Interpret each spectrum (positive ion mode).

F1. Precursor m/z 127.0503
56.965,1.8; 82.065,3.7; 84.044,9.2 = C4H6NO+ loss of HNCO; 84.960,11.6; 100.024,2.7; 100.039,1.8 = C4H6NO2+ loss of HCN; 102.970,3.6; 105.003,2.4; 108.011,2.0; 109.040,6.8 = C5H5N2O+ loss of H2O; 110.024,27.6 = C5H4NO2+ loss of NH3; 111.027,2.0; 120.981,1.8; 127.050,100.0 = C5H7N2O2+ precursor
ID: Likely Thymine, Cc1cnc(O)nc1O (C5H6N2O2, [M+H]+). Likely class: Diazines. Retention 0.5 min.
Candidates for C5H6N2O2 [M+H]+, with the chance of each: Thymine, Cc1cnc(O)nc1O, p=0.87; other, p=0.13

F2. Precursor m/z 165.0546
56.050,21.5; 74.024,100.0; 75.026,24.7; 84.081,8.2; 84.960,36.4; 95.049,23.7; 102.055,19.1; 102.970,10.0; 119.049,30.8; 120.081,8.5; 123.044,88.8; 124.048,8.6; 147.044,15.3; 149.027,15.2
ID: The ion is C9H9O3+. Some main peaks are unassigned, so the spectrum may be mixed. Retention 0.3 min.

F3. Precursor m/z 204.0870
60.045,45.2 = C2H6NO+ loss of C6H8O4; 70.065,14.9 = C4H8N+ loss of C4H6O5; 72.081,31.7 = C4H10N+ loss of C4H4O5; 84.044,29.9 = C4H6NO+ loss of C4H8O4; 96.044,13.8 = C5H6NO+ loss of C3H8O4; 98.060,14.9 = C5H8NO+ loss of C3H6O4; 116.071,33.9 = C5H10NO2+ loss of C3H4O3; 118.086,23.7 = C5H12NO2+ loss of C3H2O3; 126.055,60.6 = C6H8NO2+ loss of C2H6O3; 138.055,100.0 = C7H8NO2+ loss of CH6O3; 144.066,45.0 = C6H10NO3+ loss of C2H4O2; 159.113,19.6; 168.066,13.0 = C8H10NO3+ loss of 2 H2O; 186.076,11.8 = C8H12NO4+ loss of H2O
ID: [M+H-H2O]+ of C8H15NO6; a weak lead is N-acetylglucosamine, CC(=O)NC1C(O)OC(CO)C(O)C1O or something close to it. Likely class: Organooxygen compounds. Retention 0.4 min.
Candidates, with the chance of each: N-acetylglucosamine, CC(=O)NC1C(O)OC(CO)C(O)C1O as [M+H-H2O]+, p=0.24; CC(=O)NC1C2COC(O2)C(O)C1O as [M+H]+, p=0.03; other, p=0.73

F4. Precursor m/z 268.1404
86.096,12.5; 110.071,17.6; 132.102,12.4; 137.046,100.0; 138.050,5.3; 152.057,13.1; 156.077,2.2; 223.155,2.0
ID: Tentative composition C10H22NO7+. This ion alone may not settle the call. Retention 0.4 min.

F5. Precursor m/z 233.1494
56.050,9.4 = C3H6N+ loss of C7H15NO4; 70.065,3.4; 72.081,12.5 = C4H10N+ loss of C6H11NO4; 74.060,100.0 = C3H8NO+ loss of C7H13NO3; 75.063,3.8; 84.044,3.5; 86.096,39.1 = C5H12N+ loss of C5H9NO4; 87.100,3.5; 101.071,5.6 = C4H9N2O+ loss of C6H12O3; 132.102,30.2 = C6H14NO2+ loss of C4H7NO2; 134.081,7.1 = C5H12NO3+ loss of C5H9NO; 187.144,25.0 = C9H19N2O2+ loss of CH2O2; 215.139,5.9 = C10H19N2O3+ loss of H2O; 233.149,12.6 = C10H21N2O4+ precursor
ID: Likely formula C10H20N2O4 ([M+H]+, ion C10H21N2O4+). Likely class: Carboxylic acids and derivatives. Retention 0.5 min.
Candidates for C10H20N2O4 [M+H]+, with the chance of each: Threonylleucine, CC(C)CC(NC(=O)C(N)C(C)O)C(=O)O, p=0.30; Thr-Ile, CCC(C)C(NC(=O)C(N)C(C)O)C(=O)O, p=0.10; other, p=0.60

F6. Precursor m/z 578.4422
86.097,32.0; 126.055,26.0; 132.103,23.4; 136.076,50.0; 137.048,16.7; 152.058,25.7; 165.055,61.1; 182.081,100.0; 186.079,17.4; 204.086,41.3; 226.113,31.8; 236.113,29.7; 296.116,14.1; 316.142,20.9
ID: Low-mass fragments fit 86.097 C5H12N+. Possible markers: 86.097 (leucine or isoleucine immonium). No formula scored well. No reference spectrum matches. Retention 0.4 min.

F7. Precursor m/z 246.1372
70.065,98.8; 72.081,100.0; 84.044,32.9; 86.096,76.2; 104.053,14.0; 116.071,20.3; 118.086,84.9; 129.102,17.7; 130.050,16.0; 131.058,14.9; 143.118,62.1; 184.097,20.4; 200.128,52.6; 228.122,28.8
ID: Low-mass fragments fit 86.096 C5H12N+, 84.044 C4H6NO+, 72.081 C4H10N+, 70.065 C4H8N+. Possible markers: 86.096 (leucine or isoleucine immonium), 84.044 (glutamate or glutamine fragment), 70.065 (proline immonium). No formula scored well. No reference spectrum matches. Retention 0.5 min.

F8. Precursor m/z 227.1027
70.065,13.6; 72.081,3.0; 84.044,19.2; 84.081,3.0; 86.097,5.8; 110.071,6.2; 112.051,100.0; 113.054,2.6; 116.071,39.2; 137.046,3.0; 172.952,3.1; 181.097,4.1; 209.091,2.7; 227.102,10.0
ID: Likely formula C10H14N2O4 ([M+H]+, ion C10H15N2O4+). Retention 0.4 min.

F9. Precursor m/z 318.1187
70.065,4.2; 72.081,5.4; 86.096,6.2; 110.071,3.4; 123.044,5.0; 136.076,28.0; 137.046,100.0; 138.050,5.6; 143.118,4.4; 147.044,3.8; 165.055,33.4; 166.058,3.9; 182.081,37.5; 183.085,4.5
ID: Low-mass fragments fit 86.096 C5H12N+, 72.081 C4H10N+. No formula scored well. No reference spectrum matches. Retention 0.4 min.

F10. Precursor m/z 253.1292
70.065,7.2 = C4H8N+ loss of C7H9N3O3; 72.081,6.2 = C4H10N+ loss of C7H7N3O3; 84.081,5.0 = C5H10N+ loss of C6H7N3O3; 110.071,100.0 = C5H8N3+ loss of C6H9NO3; 111.075,4.7; 116.071,11.8 = C5H10NO2+ loss of C6H7N3O; 118.086,7.9 = C5H12NO2+ loss of C6H5N3O; 137.046,54.8 = C5H5N4O+ loss of C6H12O2; 139.050,18.3 = C6H7N2O2+ loss of C5H10N2O; 155.043,4.6; 156.077,16.3 = C6H10N3O2+ loss of C5H7NO; 235.119,36.3 = C11H15N4O2+ loss of H2O; 236.122,6.3; 253.129,6.0 = C11H17N4O3+ precursor
ID: [M+H]+ of C11H16N4O3; a weak lead is Histidylproline, NC(Cc1c[nH]cn1)C(=O)N1CCCC1C(=O)O or something close to it. Likely class: Carboxylic acids and derivatives. Retention 0.4 min.
Candidates for C11H16N4O3 [M+H]+, with the chance of each: Histidylproline, NC(Cc1c[nH]cn1)C(=O)N1CCCC1C(=O)O, p=0.33; Pro-His, O=C(O)C(Cc1cnc[nH]1)NC(=O)C1CCCN1, p=0.09; other, p=0.58

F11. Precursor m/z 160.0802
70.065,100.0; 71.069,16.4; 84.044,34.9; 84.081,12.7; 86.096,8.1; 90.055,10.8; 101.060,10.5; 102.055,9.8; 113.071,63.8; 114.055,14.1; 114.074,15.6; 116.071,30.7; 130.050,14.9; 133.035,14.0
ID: Likely formula C7H13NOS ([M+H]+, ion C7H14NOS+). Retention 0.4 min.

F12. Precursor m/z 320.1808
60.045,7.1 = C2H6NO+; 70.065,7.0 = C4H8N+; 72.081,6.5 = C4H10N+; 74.060,6.2 = C3H8NO+; 86.096,44.2 = C5H12N+; 87.055,8.3 = C3H7N2O+; 120.066,7.4 = C4H10NO3+; 128.107,6.2 = C7H14NO+ loss of C6H12N2O5; 130.086,6.9 = C6H12NO2+ loss of C7H14N2O4; 173.128,100.0 = C8H17N2O2+ loss of C5H9NO4; 174.132,10.3; 175.107,5.2 = C7H15N2O3+ loss of C6H11NO3; 201.123,18.5 = C9H17N2O3+ loss of C4H9NO3; 267.133,6.9 = C13H19N2O4+ loss of 2 H2O + NH3
ID: Likely formula C13H25N3O6 ([M+H]+, ion C13H26N3O6+). Likely class: Polypeptides. Retention 0.6 min.
Candidates for C13H25N3O6 [M+H]+, with the chance of each: Ser-Ile-Thr, CCC(C)C(NC(=O)C(N)CO)C(=O)NC(C(=O)O)C(C)O, p=0.30; Ser-Leu-Thr, CC(C)CC(NC(=O)C(N)CO)C(=O)NC(C(=O)O)C(C)O, p=0.07; other, p=0.63

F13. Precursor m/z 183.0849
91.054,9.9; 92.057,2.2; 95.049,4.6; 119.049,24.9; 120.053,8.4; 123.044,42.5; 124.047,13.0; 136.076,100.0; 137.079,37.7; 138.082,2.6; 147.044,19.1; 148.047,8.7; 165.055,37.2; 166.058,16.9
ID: Likely Tyrosine, NC(Cc1ccc(O)cc1)C(=O)O (C9H11NO3, [M+H]+). What was isolated is the M+1 isotope of that ion. Retention 0.4 min.

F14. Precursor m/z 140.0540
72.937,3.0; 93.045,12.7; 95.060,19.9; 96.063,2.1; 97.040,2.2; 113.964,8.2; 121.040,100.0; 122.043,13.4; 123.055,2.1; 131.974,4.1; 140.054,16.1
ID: Likely Urocanic acid, O=C(O)C=Cc1cnc[nH]1 (C6H6N2O2, [M+H]+). Likely class: Azoles. What was isolated is the M+1 isotope of that ion. Retention 0.4 min.

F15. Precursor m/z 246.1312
70.065,18.3 = C4H8N+ loss of C7H12O5; 72.081,34.7 = C4H10N+ loss of C7H10O5; 86.096,100.0 = C5H12N+ loss of C6H8O5; 99.044,11.6 = C5H7O2+ loss of C6H13NO3; 101.071,15.5; 118.086,22.7 = C5H12NO2+ loss of C6H8O3; 129.102,12.1; 131.058,20.9; 182.117,22.8 = C10H16NO2+ loss of CH2O2 + H2O; 200.128,82.2 = C10H18NO3+ loss of CH2O2; 201.132,11.6; 218.139,11.4 = C10H20NO4+ loss of CO; 228.122,45.4 = C11H18NO4+ loss of H2O; 246.133,27.4 = C11H20NO5+ precursor
ID: Likely formula C11H19NO5 ([M+H]+, ion C11H20NO5+). Retention 0.5 min.

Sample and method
Organism: Mus musculus
Instrument: Q-Exactive
Preparation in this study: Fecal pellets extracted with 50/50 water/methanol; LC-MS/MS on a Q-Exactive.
Run details: latitude and longitude as deposited: 32.84 N, 117.26 W; cage: 2; material: feces; genotype: LDLR knockout; time: collection 3; dose: 8 weeks; extract: 50/50 water/methanol; treatment: intermittent hypoxia (IHH); medium: high-fat diet; setting: In chamber
Title: Mouse Fecal Metabolites
Repository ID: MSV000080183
